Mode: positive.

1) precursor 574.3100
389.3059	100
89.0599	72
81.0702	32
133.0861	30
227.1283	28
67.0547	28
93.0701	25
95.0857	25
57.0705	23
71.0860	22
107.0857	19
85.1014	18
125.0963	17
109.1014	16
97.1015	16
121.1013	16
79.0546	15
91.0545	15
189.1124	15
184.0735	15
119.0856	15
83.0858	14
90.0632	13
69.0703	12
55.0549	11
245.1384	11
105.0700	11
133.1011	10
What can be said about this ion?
Small ions: 119.0856 C9H11+, 109.1014 C8H13+, 107.0857 C8H11+, 105.0700 C8H9+, 97.1015 C7H13+, 95.0857 C7H11+, 93.0701 C7H9+, 91.0545 C7H7+, 89.0599 C4H9O2+, 85.1014 C6H13+, 83.0858 C6H11+, 81.0702 C6H9+, 79.0546 C6H7+, 71.0860 C5H11+, 69.0703 C5H9+, 67.0547 C5H7+, 57.0705 C4H9+, 55.0549 C4H7+. No formula scored well. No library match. Observed at 308 s.

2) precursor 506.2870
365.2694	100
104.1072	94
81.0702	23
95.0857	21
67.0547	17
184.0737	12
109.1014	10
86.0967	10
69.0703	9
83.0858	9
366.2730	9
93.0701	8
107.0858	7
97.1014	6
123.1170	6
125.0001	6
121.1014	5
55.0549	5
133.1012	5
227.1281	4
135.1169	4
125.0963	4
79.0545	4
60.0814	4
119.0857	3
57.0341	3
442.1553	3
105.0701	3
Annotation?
Tentative composition C24H45NO8P+. Likely class: Glycerophospholipids. Confidence 0.90. Observed at 308 s.
Annotated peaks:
- 55.0549 = C4H7+
- 67.0547 = C5H7+
- 69.0703 = C5H9+
- 79.0545 = C6H7+
- 81.0702 = C6H9+
- 83.0858 = C6H11+
- 86.0967 = C5H12N+
- 93.0701 = C7H9+
- 95.0857 = C7H11+
- 97.1014 = C7H13+
- 104.1072 = C5H14NO+
- 107.0858 = C8H11+
- 109.1014 = C8H13+
- 123.1170 = C9H15+
- 125.0001 = C2H6O4P+
- 135.1169 = C10H15+
- 184.0737 = C5H15NO4P+
- 227.1281 = C12H19O4+
- 365.2694 = C22H37O4+

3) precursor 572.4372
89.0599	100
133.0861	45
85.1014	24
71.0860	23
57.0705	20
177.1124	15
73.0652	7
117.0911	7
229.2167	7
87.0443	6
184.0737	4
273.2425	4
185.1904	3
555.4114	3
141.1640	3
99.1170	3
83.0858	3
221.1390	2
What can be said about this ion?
Tentatively CCCCCCCCCCOCCOCCOCCOCCOCCOCCOCCOCCOCCO or a related isomer (C28H58O10, [M+NH4]+). Likely class: Organooxygen compounds. Confidence 0.54. Observed at 311 s.
Annotated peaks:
- 57.0705 = C4H9+
- 71.0860 = C5H11+
- 73.0652 = C4H9O+
- 85.1014 = C6H13+
- 87.0443 = C4H7O2+
- 89.0599 = C4H9O2+
- 117.0911 = C6H13O2+
- 177.1124 = C8H17O4+
- 229.2167 = C14H29O2+
Possible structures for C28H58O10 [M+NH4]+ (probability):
- CCCCCCCCCCOCCOCCOCCOCCOCCOCCOCCOCCOCCO (54%)
- CC(C)CCCCCCCOCCOCCOCCOCCOCCOCCOCCOCCOCCO (4%)
- not listed (42%)

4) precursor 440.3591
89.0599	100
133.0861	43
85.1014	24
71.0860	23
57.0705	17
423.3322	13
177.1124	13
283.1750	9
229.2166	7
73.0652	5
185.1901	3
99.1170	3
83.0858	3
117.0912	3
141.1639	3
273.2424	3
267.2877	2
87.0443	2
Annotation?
Tentatively CCCCCCCCCCOCCOCCOCCOCCOCCOCCO or a related isomer (C22H46O7, [M+NH4]+). Likely class: Organooxygen compounds. Confidence 0.64. Observed at 311 s.
Annotated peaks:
- 57.0705 = C4H9+
- 71.0860 = C5H11+
- 73.0652 = C4H9O+
- 85.1014 = C6H13+
- 89.0599 = C4H9O2+
- 177.1124 = C8H17O4+
- 229.2166 = C14H29O2+
- 283.1750 = C12H27O7+
- 423.3322 = C22H47O7+ (loss of NH3)
Possible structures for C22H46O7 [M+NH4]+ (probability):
- CCCCCCCCCCOCCOCCOCCOCCOCCOCCO (64%)
- CC(C)CCCCCCCOCCOCCOCCOCCOCCOCCO (6%)
- not listed (30%)

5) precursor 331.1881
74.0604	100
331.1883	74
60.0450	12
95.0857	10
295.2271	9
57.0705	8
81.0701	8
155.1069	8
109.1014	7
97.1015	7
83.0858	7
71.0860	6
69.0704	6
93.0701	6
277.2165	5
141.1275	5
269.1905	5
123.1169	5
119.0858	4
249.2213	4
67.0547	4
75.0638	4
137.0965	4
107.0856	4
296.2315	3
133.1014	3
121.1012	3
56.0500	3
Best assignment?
Tentative composition C18H28NaO4+. A better scan would help confirm this. Some main peaks are unassigned, so the spectrum may be mixed. Observed at 309 s.

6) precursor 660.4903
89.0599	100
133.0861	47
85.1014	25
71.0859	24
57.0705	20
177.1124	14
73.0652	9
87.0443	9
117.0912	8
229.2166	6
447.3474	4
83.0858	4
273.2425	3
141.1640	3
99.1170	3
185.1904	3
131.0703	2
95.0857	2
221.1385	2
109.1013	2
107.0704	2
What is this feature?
Tentatively CCCCCCCCCCOCCOCCOCCOCCOCCOCCOCCOCCOCCOCCOCCO or a related isomer (C32H66O12, [M+NH4]+). Confidence 0.61. Observed at 310 s.
Annotated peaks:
- 57.0705 = C4H9+
- 71.0859 = C5H11+
- 73.0652 = C4H9O+
- 85.1014 = C6H13+
- 87.0443 = C4H7O2+
- 89.0599 = C4H9O2+
- 117.0912 = C6H13O2+
- 177.1124 = C8H17O4+
- 229.2166 = C14H29O2+
Possible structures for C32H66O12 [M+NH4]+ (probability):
- CCCCCCCCCCOCCOCCOCCOCCOCCOCCOCCOCCOCCOCCOCCO (61%)
- not listed (39%)

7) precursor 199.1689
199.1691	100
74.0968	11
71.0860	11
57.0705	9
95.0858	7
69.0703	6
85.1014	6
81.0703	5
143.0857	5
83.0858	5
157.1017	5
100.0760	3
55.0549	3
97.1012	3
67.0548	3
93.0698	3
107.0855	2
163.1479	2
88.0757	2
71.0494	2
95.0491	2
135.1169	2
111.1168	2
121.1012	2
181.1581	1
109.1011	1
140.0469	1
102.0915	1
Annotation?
C12H23O2+; most likely C12H22O2 as [M+H]+. No structure assigned. Confidence 0.75. Observed at 304 s.
Annotated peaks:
- 55.0549 = C4H7+
- 57.0705 = C4H9+
- 67.0548 = C5H7+
- 69.0703 = C5H9+
- 71.0494 = C4H7O+
- 71.0860 = C5H11+
- 81.0703 = C6H9+
- 83.0858 = C6H11+
- 85.1014 = C6H13+
- 93.0698 = C7H9+
- 95.0491 = C6H7O+
- 95.0858 = C7H11+
- 97.1012 = C7H13+
- 107.0855 = C8H11+ (loss of C4H12O2)
- 109.1011 = C8H13+ (loss of C4H10O2)
- 111.1168 = C8H15+ (loss of C4H8O2)
- 135.1169 = C10H15+ (loss of C2H8O2)
- 163.1479 = C12H19+ (loss of 2 H2O)
- 181.1581 = C12H21O+ (loss of H2O)
- 199.1691 = precursor

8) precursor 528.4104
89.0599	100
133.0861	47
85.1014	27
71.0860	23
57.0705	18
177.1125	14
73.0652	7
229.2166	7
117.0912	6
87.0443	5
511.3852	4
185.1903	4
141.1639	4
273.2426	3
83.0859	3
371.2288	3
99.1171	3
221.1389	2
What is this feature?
[M+NH4]+ of C26H54O9; probably CCCCCCCCCCOCCOCCOCCOCCOCCOCCOCCOCCO or a near isomer. Likely class: Organooxygen compounds. Confidence 0.71. Observed at 311 s.
Annotated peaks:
- 57.0705 = C4H9+
- 71.0860 = C5H11+
- 73.0652 = C4H9O+
- 85.1014 = C6H13+
- 87.0443 = C4H7O2+
- 89.0599 = C4H9O2+
- 117.0912 = C6H13O2+
- 177.1125 = C8H17O4+
- 229.2166 = C14H29O2+
- 511.3852 = C26H55O9+ (loss of NH3)
Possible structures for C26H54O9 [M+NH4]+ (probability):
- CCCCCCCCCCOCCOCCOCCOCCOCCOCCOCCOCCO (71%)
- not listed (29%)

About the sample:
Organism or sample type: Homo sapiens
MS platform: Q Exactive
Sample: method: C18 positive ESI, Q Exactive; clinical group: healthy; extract: ethanol-water (9:1); material: vagina
Project: Amerindians UrbanizationGradient
